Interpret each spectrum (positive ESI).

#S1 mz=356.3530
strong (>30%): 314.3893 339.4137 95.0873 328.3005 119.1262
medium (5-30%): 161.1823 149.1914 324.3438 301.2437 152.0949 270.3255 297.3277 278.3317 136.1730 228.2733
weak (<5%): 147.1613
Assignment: Ion formula C22H46NO2+; adduct and structure open. A better scan would help confirm this. Much of the strong signal is not assigned to this ion. Elutes at 21.3 min.

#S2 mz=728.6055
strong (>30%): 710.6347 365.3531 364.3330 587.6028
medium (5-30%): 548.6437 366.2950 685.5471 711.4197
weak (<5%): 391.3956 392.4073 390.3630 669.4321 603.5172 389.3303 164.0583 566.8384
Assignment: Ion formula probably C42H82NO8+. A better scan would help confirm this. Much of the strong signal is not assigned to this ion. Elutes at 21.2 min.

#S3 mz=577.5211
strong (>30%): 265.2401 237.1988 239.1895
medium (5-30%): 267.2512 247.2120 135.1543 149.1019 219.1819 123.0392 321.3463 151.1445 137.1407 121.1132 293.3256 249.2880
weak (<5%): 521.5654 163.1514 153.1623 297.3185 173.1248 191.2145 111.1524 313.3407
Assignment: Ion formula C37H69O4+; adduct and structure open. A better scan would help confirm this. Much of the strong signal is not assigned to this ion. Elutes at 21.1 min.

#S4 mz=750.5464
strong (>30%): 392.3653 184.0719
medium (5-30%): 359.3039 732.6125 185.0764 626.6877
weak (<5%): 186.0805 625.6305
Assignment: Ion formula probably C43H77NO7P+. Class: Glycerophospholipids. Elutes at 21.0 min.

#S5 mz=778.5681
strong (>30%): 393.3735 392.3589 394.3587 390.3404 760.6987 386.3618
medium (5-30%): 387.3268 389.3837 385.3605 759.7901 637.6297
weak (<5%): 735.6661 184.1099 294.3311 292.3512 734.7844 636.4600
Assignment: Ion formula probably C45H79NO7P+. What was isolated is the M+2 isotope of that ion. Elutes at 21.6 min.

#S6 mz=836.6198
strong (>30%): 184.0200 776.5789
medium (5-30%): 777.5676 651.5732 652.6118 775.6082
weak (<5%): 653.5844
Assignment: Ion formula probably C48H87NO8P+. A better scan would help confirm this. Elutes at 21.1 min.

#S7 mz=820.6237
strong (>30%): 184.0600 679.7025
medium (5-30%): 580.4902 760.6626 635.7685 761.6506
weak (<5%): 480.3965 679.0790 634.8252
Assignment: Ion formula probably C48H87NO7P+. A better scan would help confirm this. Elutes at 21.4 min.

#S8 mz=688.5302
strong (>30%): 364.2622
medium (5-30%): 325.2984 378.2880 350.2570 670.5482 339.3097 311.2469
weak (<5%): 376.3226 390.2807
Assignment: Tentatively the lipid PE 33:0 (C38H76NO8P, [M+H-H2O]+). A better scan would help confirm this. Elutes at 21.1 min.
Fragment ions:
  364.2622: C18H39NO4P+

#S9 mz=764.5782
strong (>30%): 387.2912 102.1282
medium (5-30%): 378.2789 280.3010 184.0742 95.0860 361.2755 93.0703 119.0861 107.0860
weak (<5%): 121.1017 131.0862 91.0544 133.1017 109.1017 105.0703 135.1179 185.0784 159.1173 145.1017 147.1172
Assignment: By mass alone: 119.0861 C9H11+, 107.0860 C8H11+, 102.1282 C6H16N+, 95.0860 C7H11+, 93.0703 C7H9+. Elutes at 21.3 min.

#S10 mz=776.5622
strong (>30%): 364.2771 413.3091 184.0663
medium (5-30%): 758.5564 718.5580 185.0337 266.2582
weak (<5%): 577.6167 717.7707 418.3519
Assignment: Ion formula probably C45H79NO7P+. Elutes at 21.0 min.
Fragment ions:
  718.5580: C43H77NO5P+
  413.3091: C30H39N+•

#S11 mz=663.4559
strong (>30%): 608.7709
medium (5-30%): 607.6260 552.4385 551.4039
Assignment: Ion formula C42H64O4P+; adduct and structure open. A better scan would help confirm this. Much of the strong signal is not assigned to this ion. Elutes at 21.3 min.

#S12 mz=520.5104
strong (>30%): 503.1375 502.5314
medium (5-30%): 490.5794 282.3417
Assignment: Ion formula probably C34H66NO2+. Much of the strong signal is not assigned to this ion. Elutes at 20.9 min.

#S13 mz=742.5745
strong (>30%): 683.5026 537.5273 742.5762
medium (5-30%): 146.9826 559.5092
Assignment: Likely formula C40H82NO7P ([M+Na]+, ion C40H82NNaO7P+). Class: Glycerophospholipids. Elutes at 21.6 min.
Fragment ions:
  742.5762: C40H82NNaO7P+ precursor
  683.5026: C37H73NaO7P+
  537.5273: C35H69O3+
  146.9826: C2H5NaO4P+

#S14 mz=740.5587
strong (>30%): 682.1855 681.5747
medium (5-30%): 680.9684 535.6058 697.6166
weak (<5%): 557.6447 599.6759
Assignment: Ion formula C40H80NNaO7P+; adduct and structure open. A better scan would help confirm this. Much of the strong signal is not assigned to this ion. Elutes at 21.4 min.

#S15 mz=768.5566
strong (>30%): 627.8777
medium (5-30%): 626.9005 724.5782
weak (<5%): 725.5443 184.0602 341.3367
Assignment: Ion formula probably C43H79NO8P+. Much of the strong signal is not assigned to this ion. Elutes at 21.2 min.

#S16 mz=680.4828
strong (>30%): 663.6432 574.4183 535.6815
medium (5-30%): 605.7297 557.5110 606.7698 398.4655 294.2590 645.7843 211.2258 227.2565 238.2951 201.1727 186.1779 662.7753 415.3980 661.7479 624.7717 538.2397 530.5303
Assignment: Ion formula probably C42H67NO4P+. This ion alone may not settle the call. Much of the strong signal is not assigned to this ion. Elutes at 21.4 min.

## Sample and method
Species: Homo sapiens
Mass spectrometer: LTQ Orbitrap Velos
Time: 48 h
Strain: HEK293T
Material: cells
Treatment: viral protein NSP6 plasmid
Study: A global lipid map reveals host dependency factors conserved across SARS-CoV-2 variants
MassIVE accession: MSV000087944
